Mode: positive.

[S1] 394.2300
{377.235 <13> 295.226 <22>[C18H31O3+] 278.219 <13> 277.216 <56>[C18H29O2+] 189.112 <100>[C9H17O4+] 173.118 <15>[C9H17O3+] 171.102 <18>[C9H15O3+] 125.096 <60>[C8H13O+] 109.101 <21>[C8H13+] 107.086 <20>[C8H11+] 99.080 <12>[C6H11O+] 97.101 <35>[C7H13+] 95.085 <21>[C7H11+] 93.070 <15>[C7H9+] 83.086 <16>[C6H11+] 81.070 <20>[C6H9+] 67.055 <18>[C5H7+] 55.055 <12>[C4H7+]}
-> Ion formula probably C20H32N3O5+. A better scan would help confirm this. RT 3.7 min.

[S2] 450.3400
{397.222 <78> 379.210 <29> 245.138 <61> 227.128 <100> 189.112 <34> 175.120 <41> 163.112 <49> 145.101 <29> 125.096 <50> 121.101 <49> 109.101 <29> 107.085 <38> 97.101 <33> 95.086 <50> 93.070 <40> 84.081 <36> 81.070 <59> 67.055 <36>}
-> Low-mass fragments fit 145.101 C11H13+, 109.101 C8H13+, 107.085 C8H11+, 97.101 C7H13+, 95.086 C7H11+, 93.070 C7H9+, 84.081 C5H10N+, 81.070 C6H9+, 67.055 C5H7+. Commonly read as 84.081 (lysine or pipecolate immonium), though other structures fit. RT 3.7 min.

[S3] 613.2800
{499.289 <9> 498.289 <17>[C23H48NO6S2+] 481.280 <9> 480.278 <35> 463.271 <34> 462.267 <100> 338.256 <13> 337.252 <46> 319.241 <16> 227.143 <16>[C16H19O+] 213.163 <7>[C16H21+] 209.133 <12> 208.063 <12>[C7H14NO4S+] 181.105 <21> 180.102 <43>[C10H14NO2+] 126.022 <37>[C2H8NO3S+] 86.097 <18>[C5H12N+] 70.065 <10>[C4H8N+]}
-> Tentatively 3-Sulfocholyltaurine, CC(CCC(=O)NCCS(=O)(=O)O)C1CCC2C3C(O)CC4CC(OS(=O)(=O)O)CCC4(C)C3CC(O)C12C or a related isomer (C26H45NO10S2, [M+NH4]+). Likely class: Steroids and steroid derivatives. RT 3.7 min.
Chance of each structure for C26H45NO10S2 [M+NH4]+: 3-Sulfocholyltaurine, CC(CCC(=O)NCCS(=O)(=O)O)C1CCC2C3C(O)CC4CC(OS(=O)(=O)O)CCC4(C)C3CC(O)C12C: 0.28 | CC(CCC(=O)NCCS(=O)(=O)O)C1CCC2C3C(OS(=O)(=O)O)CC4CC(O)CCC4(C)C3CC(O)C12C: 0.14 | CC(CCC(=O)NCCS(=O)(=O)O)C1CCC2C3C(O)CC4CC(O)CCC4(C)C3CC(OS(=O)(=O)O)C12C (in silico): 0.03 | something else: 0.55

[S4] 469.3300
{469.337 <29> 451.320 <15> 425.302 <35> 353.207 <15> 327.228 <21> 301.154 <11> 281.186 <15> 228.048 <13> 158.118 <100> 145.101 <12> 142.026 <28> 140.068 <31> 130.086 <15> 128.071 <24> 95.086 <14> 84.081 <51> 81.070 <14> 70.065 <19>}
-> Losses from the precursor: H2O to 451.320. Low-mass fragments fit 145.101 C11H13+, 95.086 C7H11+, 84.081 C5H10N+, 81.070 C6H9+, 70.065 C4H8N+. Commonly read as 84.081 (lysine or pipecolate immonium), 70.065 (proline immonium), though other structures fit. Ranked ion formulas (unconfirmed): C25H45N2O6+ (86% of fragment height). RT 3.7 min.

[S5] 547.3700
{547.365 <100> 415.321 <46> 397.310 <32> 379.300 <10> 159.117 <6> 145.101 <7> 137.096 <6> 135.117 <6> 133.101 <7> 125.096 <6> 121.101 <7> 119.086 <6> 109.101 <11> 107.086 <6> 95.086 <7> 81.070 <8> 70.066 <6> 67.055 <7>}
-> Low-mass fragments fit 159.117 C12H15+, 145.101 C11H13+, 135.117 C10H15+, 119.086 C9H11+, 109.101 C8H13+, 107.086 C8H11+, 95.086 C7H11+, 81.070 C6H9+, 70.066 C4H8N+, 67.055 C5H7+. RT 3.7 min.

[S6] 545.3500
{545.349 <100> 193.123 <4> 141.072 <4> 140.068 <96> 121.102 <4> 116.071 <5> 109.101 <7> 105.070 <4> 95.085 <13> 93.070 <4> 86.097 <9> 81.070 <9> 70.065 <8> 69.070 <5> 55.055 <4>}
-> Low-mass fragments fit 109.101 C8H13+, 95.085 C7H11+, 86.097 C5H12N+, 81.070 C6H9+, 70.065 C4H8N+. RT 3.7 min.

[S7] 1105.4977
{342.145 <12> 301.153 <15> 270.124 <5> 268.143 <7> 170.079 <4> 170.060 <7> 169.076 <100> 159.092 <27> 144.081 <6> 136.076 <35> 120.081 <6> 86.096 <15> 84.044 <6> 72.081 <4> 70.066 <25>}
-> Low-mass fragments fit 144.081 C10H10N+, 120.081 C8H10N+, 86.096 C5H12N+, 84.044 C4H6NO+, 70.066 C4H8N+. Commonly read as 70.066 (proline immonium), though other structures fit. RT 3.7 min.

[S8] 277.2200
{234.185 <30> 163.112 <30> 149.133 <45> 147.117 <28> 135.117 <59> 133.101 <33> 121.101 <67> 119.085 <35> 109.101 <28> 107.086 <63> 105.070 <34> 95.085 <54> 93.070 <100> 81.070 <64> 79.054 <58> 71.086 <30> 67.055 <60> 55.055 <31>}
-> Low-mass fragments fit 71.086 C5H11+, 67.055 C5H7+, 55.055 C4H7+. RT 3.7 min.

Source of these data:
Species: Mus musculus
Acquired on: Q Exactive
Preparation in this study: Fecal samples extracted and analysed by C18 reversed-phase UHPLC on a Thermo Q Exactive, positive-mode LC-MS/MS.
Sample metadata: method: C18 RP UHPLC, Q Exactive, positive mode; medium: regular chow diet; material: feces; latitude and longitude as deposited: 42.06 N, 87.67 W; strain: C57BL/6N; time: before sleep disruption; treatment: sleep disruption
Data set: ONR MouseStudy
Keywords: Sleep Disruption
